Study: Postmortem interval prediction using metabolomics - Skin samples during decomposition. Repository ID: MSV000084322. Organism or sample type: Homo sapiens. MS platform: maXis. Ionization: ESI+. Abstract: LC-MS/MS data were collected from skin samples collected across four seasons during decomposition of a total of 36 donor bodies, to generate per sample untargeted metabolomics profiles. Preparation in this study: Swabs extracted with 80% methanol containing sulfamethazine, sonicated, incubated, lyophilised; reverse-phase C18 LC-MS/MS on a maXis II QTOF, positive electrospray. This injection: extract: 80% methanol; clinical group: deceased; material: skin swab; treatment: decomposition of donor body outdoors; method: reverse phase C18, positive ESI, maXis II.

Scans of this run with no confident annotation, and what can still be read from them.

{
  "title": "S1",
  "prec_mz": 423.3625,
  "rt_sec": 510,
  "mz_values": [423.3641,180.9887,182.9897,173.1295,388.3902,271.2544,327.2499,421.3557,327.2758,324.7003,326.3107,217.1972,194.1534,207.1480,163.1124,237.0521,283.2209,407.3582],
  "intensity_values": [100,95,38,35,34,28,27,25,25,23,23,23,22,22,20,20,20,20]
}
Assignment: Ion formula probably C30H47O+. This scan alone may not settle the call. Much of the strong signal is not assigned to this ion.

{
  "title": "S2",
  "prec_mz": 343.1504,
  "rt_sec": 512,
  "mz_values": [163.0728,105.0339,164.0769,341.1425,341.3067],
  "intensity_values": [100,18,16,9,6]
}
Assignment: The ion is C20H23O5+. This scan alone may not settle the call. Much of the strong signal is not assigned to this ion.

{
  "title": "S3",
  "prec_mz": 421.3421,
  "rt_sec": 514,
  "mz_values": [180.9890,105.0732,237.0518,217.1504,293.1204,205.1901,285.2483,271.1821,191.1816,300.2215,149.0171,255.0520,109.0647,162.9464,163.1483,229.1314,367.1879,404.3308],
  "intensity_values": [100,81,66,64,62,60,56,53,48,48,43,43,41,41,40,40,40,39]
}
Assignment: Ion formula probably C30H45O+. This scan alone may not settle the call. Much of the strong signal is not assigned to this ion.

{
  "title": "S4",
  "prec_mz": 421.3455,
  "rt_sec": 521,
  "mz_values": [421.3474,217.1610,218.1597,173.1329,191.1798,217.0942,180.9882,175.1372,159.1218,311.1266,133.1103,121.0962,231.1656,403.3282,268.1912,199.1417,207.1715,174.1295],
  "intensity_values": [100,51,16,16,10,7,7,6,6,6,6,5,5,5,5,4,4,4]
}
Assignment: The ion is C30H45O+. This scan alone may not settle the call. (p = 0.92).
Annotated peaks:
- m/z 173.1329 C13H17+
- m/z 191.1798 C14H23+
- m/z 217.1610 C15H21O+
- m/z 421.3474 C30H45O+ (precursor)

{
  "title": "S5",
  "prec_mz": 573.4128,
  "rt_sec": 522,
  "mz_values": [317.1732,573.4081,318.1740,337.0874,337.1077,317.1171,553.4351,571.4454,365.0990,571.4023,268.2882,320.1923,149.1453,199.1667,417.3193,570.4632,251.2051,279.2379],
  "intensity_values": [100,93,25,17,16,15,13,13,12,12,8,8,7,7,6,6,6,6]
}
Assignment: Ion formula probably C33H58NaO6+. This scan alone may not settle the call.

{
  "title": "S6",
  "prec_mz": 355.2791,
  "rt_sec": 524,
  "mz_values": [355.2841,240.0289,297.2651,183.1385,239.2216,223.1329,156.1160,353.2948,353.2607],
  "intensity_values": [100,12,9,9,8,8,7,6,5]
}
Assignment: Ion formula probably C21H39O4+. This scan alone may not settle the call.

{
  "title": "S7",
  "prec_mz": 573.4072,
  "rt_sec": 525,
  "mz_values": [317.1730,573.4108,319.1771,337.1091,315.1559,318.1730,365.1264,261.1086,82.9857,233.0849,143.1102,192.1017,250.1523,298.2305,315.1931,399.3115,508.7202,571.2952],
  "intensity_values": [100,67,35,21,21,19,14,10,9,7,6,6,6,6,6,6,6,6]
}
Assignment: Likely formula C33H58O6 ([M+Na]+, ion C33H58NaO6+). This scan alone may not settle the call. (p = 0.72).
Annotated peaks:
- m/z 261.1086 C13H18NaO4+
- m/z 317.1730 C17H26NaO4+
- m/z 573.4108 C33H58NaO6+ (precursor)

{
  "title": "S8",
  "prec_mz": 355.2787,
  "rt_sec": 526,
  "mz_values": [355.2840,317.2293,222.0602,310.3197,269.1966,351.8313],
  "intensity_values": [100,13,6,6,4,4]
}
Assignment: Ion formula probably C19H40NaO4+. Possibly formed in the source.

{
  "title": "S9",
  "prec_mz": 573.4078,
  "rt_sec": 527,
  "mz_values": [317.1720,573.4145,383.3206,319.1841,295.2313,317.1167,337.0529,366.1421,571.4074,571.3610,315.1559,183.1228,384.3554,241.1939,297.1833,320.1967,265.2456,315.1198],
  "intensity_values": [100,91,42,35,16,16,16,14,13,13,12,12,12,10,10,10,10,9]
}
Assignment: Ion formula probably C33H58NaO6+. This scan alone may not settle the call.

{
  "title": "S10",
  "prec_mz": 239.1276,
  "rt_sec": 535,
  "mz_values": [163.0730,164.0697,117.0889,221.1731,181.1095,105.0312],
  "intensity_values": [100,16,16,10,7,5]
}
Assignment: The ion is C13H19O4+. This scan alone may not settle the call. Much of the strong signal is not assigned to this ion.

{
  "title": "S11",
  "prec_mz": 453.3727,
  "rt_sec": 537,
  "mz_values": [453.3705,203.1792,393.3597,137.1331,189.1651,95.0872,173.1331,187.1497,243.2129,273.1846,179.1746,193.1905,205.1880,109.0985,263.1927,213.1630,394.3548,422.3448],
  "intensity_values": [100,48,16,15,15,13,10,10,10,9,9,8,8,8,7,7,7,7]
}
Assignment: Ion formula probably C31H49O2+. (p = 0.85).
Annotated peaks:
- m/z 95.0872 C7H11+
- m/z 137.1331 C10H17+
- m/z 173.1331 C13H17+
- m/z 187.1497 C14H19+
- m/z 189.1651 C14H21+
- m/z 203.1792 C15H23+
- m/z 213.1630 C16H21+
- m/z 243.2129 C18H27+
- m/z 273.1846 C18H25O2+
- m/z 453.3705 C31H49O2+ (precursor)
Possible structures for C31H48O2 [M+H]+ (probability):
- 9% COC(=O)C12CCC(C)(C)CC1C1=CCC3C4(C)CCC(C(C)C)=C4CCC3(C)C1(C)CC2
- 8% COC(=O)C12CCC(C)(C)CC1C1=CCC3C4(C)CCC(C)C(C)=C4CCC3(C)C1(C)CC2
- 83% other

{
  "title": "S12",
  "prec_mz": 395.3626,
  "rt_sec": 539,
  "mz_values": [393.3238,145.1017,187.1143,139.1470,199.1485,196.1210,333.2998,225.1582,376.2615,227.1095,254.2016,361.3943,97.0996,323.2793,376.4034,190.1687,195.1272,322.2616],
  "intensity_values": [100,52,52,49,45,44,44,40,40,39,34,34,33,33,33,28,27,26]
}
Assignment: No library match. No formula scored well. Small ions: 145.1017 C11H13+, 139.1470 C10H19+, 97.0996 C7H13+.

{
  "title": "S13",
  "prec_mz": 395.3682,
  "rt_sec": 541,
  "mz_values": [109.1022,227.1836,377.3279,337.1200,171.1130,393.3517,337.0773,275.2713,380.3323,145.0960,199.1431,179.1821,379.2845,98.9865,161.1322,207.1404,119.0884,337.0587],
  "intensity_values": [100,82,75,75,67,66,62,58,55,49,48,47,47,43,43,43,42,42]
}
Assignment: Ion formula probably C29H47+. This scan alone may not settle the call. Much of the strong signal is not assigned to this ion.

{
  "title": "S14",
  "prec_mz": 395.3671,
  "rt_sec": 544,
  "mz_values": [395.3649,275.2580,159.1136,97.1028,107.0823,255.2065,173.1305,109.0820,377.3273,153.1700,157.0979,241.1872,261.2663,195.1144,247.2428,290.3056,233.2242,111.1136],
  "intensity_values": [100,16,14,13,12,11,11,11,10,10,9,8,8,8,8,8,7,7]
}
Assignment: Ion formula probably C29H47+. This scan alone may not settle the call.

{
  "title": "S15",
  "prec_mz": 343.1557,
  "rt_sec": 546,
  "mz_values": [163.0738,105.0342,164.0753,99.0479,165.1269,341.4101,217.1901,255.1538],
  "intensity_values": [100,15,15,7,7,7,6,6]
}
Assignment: [M+H]+ of C20H22O5; best candidate, uncertain: Di(propylene glycol) dibenzoate, CC(COCC(C)OC(=O)c1ccccc1)OC(=O)c1ccccc1. Likely class: Benzene and substituted derivatives. (p = 0.60).
Annotated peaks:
- m/z 105.0342 C7H5O+
- m/z 163.0738 C10H11O2+
- m/z 165.1269 C11H17O+
Possible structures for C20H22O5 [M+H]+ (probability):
- 60% Di(propylene glycol) dibenzoate, CC(COCC(C)OC(=O)c1ccccc1)OC(=O)c1ccccc1
- 11% 2-(2-benzoyloxypropoxy)propyl benzoate, CC(COC(=O)c1ccccc1)OCC(C)OC(=O)c1ccccc1
- 10% 3-(3-benzoyloxypropoxy)propyl benzoate, O=C(OCCCOCCCOC(=O)c1ccccc1)c1ccccc1
- 9% 2-(1-benzoyloxypropan-2-yloxy)propyl benzoate, CC(COC(=O)c1ccccc1)OC(C)COC(=O)c1ccccc1
- 10% other
